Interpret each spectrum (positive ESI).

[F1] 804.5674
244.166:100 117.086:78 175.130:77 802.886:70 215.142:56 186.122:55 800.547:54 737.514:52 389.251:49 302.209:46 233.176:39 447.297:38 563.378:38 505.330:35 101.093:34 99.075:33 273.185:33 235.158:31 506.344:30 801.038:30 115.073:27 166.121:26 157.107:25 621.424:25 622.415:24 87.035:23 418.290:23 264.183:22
Ion formula probably C45H79N3O7P+. This ion alone may not settle the call. Estimated probability 0.57. Observed at 380 s.
Assigned peaks: 166.121 C10H16NO+; 186.122 C8H16N3O2+; 215.142 C15H19O+; 273.185 C18H25O2+; 621.424 C36H62O6P+; 622.415 C35H61NO6P+; 737.514 C41H74N2O7P+ loss of C4H5N

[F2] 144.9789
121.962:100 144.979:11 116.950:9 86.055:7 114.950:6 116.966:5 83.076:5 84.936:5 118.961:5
Reads as inorganic or metal-containing ion. A better scan would help confirm this. Estimated probability 0.75. Observed at 433 s.

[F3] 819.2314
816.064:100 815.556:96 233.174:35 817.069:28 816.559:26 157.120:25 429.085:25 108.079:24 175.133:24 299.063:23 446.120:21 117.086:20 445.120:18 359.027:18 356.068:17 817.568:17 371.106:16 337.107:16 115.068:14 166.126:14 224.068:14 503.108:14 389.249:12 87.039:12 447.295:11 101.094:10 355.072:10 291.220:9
Reads as siloxane background ion. A better scan would help confirm this. Estimated probability 0.93. Observed at 385 s.

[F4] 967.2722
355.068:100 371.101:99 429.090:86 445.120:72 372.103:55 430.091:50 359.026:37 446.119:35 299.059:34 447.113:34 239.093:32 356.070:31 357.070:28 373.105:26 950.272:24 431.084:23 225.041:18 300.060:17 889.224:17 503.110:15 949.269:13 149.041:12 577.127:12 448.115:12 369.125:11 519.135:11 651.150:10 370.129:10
Reads as siloxane background ion. Estimated probability 0.95. Observed at 436 s.

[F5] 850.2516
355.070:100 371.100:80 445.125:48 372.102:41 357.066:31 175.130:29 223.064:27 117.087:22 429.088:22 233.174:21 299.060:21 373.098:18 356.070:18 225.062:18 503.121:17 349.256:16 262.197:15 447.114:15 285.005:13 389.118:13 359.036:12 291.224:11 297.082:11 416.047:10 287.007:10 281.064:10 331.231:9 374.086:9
Reads as siloxane background ion. A better scan would help confirm this. Estimated probability 0.93. Observed at 408 s.

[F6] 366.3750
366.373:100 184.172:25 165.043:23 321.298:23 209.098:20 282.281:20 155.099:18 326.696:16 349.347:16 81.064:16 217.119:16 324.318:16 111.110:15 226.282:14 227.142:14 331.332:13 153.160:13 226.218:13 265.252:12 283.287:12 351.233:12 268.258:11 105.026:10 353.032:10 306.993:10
Composition C24H48NO+; not identified further. A better scan would help confirm this. Observed at 380 s.

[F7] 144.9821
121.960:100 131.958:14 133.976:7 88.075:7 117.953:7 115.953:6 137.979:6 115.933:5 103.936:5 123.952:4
Reads as inorganic or metal-containing ion. Estimated probability 0.80. Observed at 418 s.

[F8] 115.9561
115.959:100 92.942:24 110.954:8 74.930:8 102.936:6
Reads as inorganic or metal-containing ion. Estimated probability 0.80. Observed at 418 s.

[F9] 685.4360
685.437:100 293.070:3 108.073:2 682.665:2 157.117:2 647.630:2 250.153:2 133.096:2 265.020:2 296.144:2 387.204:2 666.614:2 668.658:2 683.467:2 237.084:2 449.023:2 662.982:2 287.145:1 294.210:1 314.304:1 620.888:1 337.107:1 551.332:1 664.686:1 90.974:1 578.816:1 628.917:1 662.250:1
Composition C42H63NaO4P+; not identified further. This ion alone may not settle the call. Observed at 379 s.

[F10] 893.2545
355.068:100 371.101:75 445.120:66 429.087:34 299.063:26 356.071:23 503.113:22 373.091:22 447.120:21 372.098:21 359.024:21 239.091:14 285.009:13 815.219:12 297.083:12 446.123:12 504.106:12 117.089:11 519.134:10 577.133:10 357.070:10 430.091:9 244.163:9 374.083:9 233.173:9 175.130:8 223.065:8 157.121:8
Reads as siloxane background ion. A better scan would help confirm this. Estimated probability 0.93. Observed at 408 s.

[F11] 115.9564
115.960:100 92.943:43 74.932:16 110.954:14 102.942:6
Reads as inorganic or metal-containing ion. Estimated probability 0.80. Observed at 396 s.

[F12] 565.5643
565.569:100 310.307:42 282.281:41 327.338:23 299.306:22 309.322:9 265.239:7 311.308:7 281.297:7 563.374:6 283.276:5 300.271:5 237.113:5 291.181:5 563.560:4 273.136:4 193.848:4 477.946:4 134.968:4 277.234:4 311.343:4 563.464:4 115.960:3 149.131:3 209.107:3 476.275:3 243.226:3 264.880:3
[M+H]+ of C36H72N2O2; a weak lead is N-[2-(hexadecanoylamino)ethyl]octadecanamide, CCCCCCCCCCCCCCCCCC(=O)NCCNC(=O)CCCCCCCCCCCCCCC or something close to it. Estimated probability 0.68. Observed at 438 s.
Assigned peaks: 149.131 C11H17+; 281.297 C18H37N2+; 283.276 C17H35N2O+; 299.306 C18H39N2O+; 309.322 C20H41N2+; 310.307 C20H40NO+; 311.343 C20H43N2+; 327.338 C20H43N2O+; 565.569 precursor
Possible structures for C36H72N2O2 [M+H]+ (probability): N-[2-(hexadecanoylamino)ethyl]octadecanamide, CCCCCCCCCCCCCCCCCC(=O)NCCNC(=O)CCCCCCCCCCCCCCC 0.68; not listed 0.32

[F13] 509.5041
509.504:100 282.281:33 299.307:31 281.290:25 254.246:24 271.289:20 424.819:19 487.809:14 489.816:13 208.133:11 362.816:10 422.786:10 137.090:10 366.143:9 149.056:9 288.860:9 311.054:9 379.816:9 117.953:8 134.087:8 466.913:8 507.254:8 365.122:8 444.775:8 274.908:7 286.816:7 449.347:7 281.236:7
Composition C32H65N2O2+; not identified further. A better scan would help confirm this. Observed at 421 s.

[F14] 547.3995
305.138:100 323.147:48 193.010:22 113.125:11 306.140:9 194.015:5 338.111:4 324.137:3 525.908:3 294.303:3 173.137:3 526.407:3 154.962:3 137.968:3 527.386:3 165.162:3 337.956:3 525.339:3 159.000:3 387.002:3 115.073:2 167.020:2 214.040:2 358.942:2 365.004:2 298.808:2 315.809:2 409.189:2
[M+H]+ of C33H54O6; a weak lead is Tris(2-ethylhexyl)trimellitate, CCCCC(CC)COC(=O)c1ccc(C(=O)OCC(CC)CCCC)c(C(=O)OCC(CC)CCCC)c1 or something close to it. A better scan would help confirm this. Estimated probability 0.52. Observed at 428 s.
Assigned peaks: 305.138 C17H21O5+; 323.147 C17H23O6+
Possible structures for C33H54O6 [M+H]+ (probability): Tris(2-ethylhexyl)trimellitate, CCCCC(CC)COC(=O)c1ccc(C(=O)OCC(CC)CCCC)c(C(=O)OCC(CC)CCCC)c1 0.41; trioctyl benzene-1,2,4-tricarboxylate, CCCCCCCCOC(=O)c1ccc(C(=O)OCCCCCCCC)c(C(=O)OCCCCCCCC)c1 0.19; tris(2-methylheptyl) benzene-1,2,4-tricarboxylate, CCCCCC(C)COC(=O)c1ccc(C(=O)OCC(C)CCCCC)c(C(=O)OCC(C)CCCCC)c1 0.06; trioctan-2-yl benzene-1,2,4-tricarboxylate, CCCCCCC(C)OC(=O)c1ccc(C(=O)OC(C)CCCCCC)c(C(=O)OC(C)CCCCCC)c1 0.03; not listed 0.31

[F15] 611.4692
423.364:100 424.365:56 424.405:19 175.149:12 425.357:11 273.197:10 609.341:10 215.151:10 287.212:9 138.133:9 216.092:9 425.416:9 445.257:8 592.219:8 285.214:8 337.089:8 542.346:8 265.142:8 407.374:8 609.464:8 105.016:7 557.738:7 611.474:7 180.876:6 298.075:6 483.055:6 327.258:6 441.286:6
Likely formula C39H62O5 ([M+H]+, ion C39H63O5+). Class: Prenol lipids. A better scan would help confirm this. Estimated probability 0.81. Observed at 372 s.
Assigned peaks: 175.149 C13H19+; 265.142 C15H21O4+; 423.364 C30H47O+; 425.357 C26H49O4+; 425.416 C31H53+

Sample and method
Organism or sample type: Homo sapiens
Mass spectrometer: maXis
Study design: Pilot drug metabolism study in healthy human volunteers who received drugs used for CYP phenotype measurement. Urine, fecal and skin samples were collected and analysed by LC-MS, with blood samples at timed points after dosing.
Clinical group: healthy
Material: feces
Dataset: DrugMetabolism
Keywords: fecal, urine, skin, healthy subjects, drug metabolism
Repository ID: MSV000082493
